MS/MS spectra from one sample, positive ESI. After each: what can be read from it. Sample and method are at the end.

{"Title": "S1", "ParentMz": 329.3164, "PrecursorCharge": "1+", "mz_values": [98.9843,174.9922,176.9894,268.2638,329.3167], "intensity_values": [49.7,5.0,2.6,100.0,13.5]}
Tentatively N,N-dimethyl-3-(tetradecanoylamino)propan-1-amine oxide, CCCCCCCCCCCCCC(=O)NCCC[N+](C)(C)[O-] or a related isomer (C19H40N2O2, [M+H]+). Class: Fatty Acyls. Retention time: 9.3 min.
Peak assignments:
329.3167 = C19H41N2O2+ (precursor)
268.2638 = C17H34NO+ loss of C2H7NO
Ranked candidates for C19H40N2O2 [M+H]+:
57% N,N-dimethyl-3-(tetradecanoylamino)propan-1-amine oxide, CCCCCCCCCCCCCC(=O)NCCC[N+](C)(C)[O-]
43% none of these

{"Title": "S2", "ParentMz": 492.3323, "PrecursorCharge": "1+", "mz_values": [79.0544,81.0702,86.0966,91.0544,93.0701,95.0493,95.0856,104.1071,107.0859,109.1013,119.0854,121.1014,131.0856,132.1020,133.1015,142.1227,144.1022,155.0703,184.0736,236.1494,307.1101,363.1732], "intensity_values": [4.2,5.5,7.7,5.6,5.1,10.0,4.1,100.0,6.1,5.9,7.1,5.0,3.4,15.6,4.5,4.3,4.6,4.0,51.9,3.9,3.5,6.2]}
Formula candidates: C28H46NO6+ 0.86. Assuming C28H46NO6+: assigned ions: 155.0703 C8H11O3+, 144.1022 C7H14NO2+, 142.1227 C8H16NO+, 133.1015 C10H13+, 132.1020 C6H14NO2+, 121.1014 C9H13+, 119.0854 C9H11+, 109.1013 C8H13+, 107.0859 C8H11+, 104.1071 C5H14NO+, 95.0856 C7H11+, 95.0493 C6H7O+, 93.0701 C7H9+, 91.0544 C7H7+, 86.0966 C5H12N+, 81.0702 C6H9+, 79.0544 C6H7+. Retention time: 9.3 min.

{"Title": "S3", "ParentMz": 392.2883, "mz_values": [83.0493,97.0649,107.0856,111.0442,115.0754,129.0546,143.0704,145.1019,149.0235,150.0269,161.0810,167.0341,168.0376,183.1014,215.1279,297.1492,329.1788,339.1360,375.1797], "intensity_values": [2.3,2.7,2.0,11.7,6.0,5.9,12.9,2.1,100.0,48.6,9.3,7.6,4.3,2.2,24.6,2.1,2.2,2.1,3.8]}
Fragments with one fitting formula: 161.0810 C7H13O4+, 143.0704 C7H11O3+, 129.0546 C6H9O3+, 115.0754 C6H11O2+, 111.0442 C6H7O2+. Retention time: 9.4 min.

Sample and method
Source given for the study: Ocean Environmental Samples
Acquired on: Q Exactive
Method: Q Exactive LC-MS
Dataset: 220420 PlumesBlooms EnvMetabOrbi
